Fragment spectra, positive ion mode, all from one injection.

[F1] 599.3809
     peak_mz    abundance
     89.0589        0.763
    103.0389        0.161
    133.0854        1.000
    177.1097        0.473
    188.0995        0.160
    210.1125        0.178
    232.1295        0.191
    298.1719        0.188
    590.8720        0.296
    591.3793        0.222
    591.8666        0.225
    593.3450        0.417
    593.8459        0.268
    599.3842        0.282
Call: Small ions: 103.0389 C4H7O3+, 89.0589 C4H9O2+. Formula: undetermined. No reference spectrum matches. Retention 3.6 min.

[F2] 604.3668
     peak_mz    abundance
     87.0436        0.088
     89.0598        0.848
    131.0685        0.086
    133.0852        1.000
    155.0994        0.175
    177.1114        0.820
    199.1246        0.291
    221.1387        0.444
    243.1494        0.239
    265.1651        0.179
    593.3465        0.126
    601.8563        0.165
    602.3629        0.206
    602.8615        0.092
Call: Tentative composition C30H54NO11+. A better scan would help confirm this. Retention 3.6 min.
Peak formulas, by exact mass: 87.0436 = C4H7O2+ | 89.0598 = C4H9O2+ | 133.0852 = C6H13O3+ | 221.1387 = C10H21O5+ | 265.1651 = C12H25O6+

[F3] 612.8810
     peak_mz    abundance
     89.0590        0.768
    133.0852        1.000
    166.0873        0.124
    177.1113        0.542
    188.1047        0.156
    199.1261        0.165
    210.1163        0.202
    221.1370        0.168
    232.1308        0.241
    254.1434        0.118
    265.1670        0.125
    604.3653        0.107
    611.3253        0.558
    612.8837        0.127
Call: Small ions: 89.0590 C4H9O2+. Formula: undetermined. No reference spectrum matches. Retention 3.6 min.

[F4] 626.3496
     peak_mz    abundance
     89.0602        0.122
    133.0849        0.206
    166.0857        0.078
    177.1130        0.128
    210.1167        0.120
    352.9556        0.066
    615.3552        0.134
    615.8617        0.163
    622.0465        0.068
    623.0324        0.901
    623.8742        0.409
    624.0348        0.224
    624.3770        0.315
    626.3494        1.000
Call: Tentative composition C30H53NNaO11+. Another ion of the same compound would help confirm this. Some main peaks are unassigned, so the spectrum may be mixed. Retention 3.6 min.

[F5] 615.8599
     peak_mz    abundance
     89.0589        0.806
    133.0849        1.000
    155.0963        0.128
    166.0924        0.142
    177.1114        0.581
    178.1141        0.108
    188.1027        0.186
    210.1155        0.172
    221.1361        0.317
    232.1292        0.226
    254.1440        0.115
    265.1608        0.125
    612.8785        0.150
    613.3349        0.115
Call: Small ions: 89.0589 C4H9O2+. Formula: undetermined. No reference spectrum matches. Retention 3.6 min.

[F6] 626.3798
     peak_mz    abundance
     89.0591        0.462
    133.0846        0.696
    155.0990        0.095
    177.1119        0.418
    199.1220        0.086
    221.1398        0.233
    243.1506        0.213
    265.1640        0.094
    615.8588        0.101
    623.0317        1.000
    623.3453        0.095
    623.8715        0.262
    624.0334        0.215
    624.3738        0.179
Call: Small ions: 89.0591 C4H9O2+. Formula: undetermined. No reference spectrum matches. Retention 3.6 min.

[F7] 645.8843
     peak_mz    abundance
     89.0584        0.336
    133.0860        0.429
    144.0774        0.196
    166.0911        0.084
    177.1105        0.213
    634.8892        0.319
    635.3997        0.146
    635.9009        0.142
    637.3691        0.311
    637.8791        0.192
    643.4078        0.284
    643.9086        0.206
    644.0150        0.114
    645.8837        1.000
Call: Small ions: 133.0860 C6H13O3+. Formula: undetermined. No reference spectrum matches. Retention 3.7 min.

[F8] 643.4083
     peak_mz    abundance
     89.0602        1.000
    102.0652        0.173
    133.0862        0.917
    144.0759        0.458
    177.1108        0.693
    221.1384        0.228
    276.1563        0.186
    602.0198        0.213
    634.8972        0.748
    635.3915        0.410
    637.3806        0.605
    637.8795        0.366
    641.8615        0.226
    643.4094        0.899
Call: Small ions: 144.0759 C5H10N3O2+, 133.0862 C6H13O3+, 102.0652 C3H8N3O+, 89.0602 C4H9O2+. Formula: undetermined. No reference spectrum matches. Retention 3.7 min.

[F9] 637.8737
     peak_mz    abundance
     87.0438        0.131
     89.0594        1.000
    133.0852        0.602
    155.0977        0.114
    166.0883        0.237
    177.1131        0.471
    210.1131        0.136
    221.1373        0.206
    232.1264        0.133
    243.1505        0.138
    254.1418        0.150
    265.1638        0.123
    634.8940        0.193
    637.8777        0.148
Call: Small ions: 89.0594 C4H9O2+, 87.0438 C4H7O2+. Formula: undetermined. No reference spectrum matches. Retention 3.7 min.

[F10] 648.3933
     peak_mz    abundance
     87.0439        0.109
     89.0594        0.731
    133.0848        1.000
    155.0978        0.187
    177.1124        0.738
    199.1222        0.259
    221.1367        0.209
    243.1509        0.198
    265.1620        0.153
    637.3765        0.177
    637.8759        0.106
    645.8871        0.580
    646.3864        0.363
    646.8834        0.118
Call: Tentative composition C32H58NO12+. A better scan would help confirm this. Retention 3.7 min.
Peak formulas, by exact mass: 87.0439 = C4H7O2+ | 89.0594 = C4H9O2+ | 133.0848 = C6H13O3+ | 221.1367 = C10H21O5+

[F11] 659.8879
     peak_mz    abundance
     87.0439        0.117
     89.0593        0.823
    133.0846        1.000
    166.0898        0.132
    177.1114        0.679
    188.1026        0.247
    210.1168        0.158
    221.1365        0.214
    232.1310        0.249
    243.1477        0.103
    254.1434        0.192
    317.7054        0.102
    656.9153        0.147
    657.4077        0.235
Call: Small ions: 89.0593 C4H9O2+, 87.0439 C4H7O2+. Formula: undetermined. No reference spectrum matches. Retention 3.7 min.

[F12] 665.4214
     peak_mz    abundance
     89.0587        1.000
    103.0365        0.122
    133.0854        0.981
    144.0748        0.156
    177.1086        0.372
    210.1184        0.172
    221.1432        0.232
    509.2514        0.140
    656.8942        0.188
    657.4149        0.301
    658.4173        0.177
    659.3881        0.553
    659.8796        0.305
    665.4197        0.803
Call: Tentative composition C32H66KO11+. A better scan would help confirm this. Some main peaks are unassigned, so the spectrum may be mixed. Retention 3.7 min.

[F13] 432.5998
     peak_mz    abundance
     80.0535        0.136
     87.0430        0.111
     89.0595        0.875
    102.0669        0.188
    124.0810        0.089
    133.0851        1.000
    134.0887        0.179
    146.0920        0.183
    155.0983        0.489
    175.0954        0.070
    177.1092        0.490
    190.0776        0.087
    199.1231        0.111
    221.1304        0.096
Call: Small ions: 89.0595 C4H9O2+, 87.0430 C4H7O2+. Formula: undetermined. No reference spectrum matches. Retention 3.7 min.

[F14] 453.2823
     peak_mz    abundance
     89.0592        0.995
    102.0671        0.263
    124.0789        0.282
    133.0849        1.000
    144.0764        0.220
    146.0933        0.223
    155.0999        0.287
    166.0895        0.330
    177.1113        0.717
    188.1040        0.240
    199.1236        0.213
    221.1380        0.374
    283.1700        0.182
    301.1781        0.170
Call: Small ions: 89.0592 C4H9O2+. Formula: undetermined. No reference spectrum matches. Retention 3.7 min.

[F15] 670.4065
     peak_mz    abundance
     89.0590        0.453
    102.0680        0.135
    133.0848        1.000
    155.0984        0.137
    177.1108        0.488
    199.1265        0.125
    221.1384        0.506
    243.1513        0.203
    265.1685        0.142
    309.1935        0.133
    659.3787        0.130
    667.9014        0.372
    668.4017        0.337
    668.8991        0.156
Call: Small ions: 89.0590 C4H9O2+. Formula: undetermined. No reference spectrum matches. Retention 3.7 min.

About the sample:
Organism or sample type: Homo sapiens
Acquired on: maXis
Study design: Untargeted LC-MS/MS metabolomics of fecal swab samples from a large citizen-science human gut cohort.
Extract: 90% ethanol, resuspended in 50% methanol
Material: feces
Clinical group: unhealthy (not otherwise specified)
Title: AmericanGut3K dataset
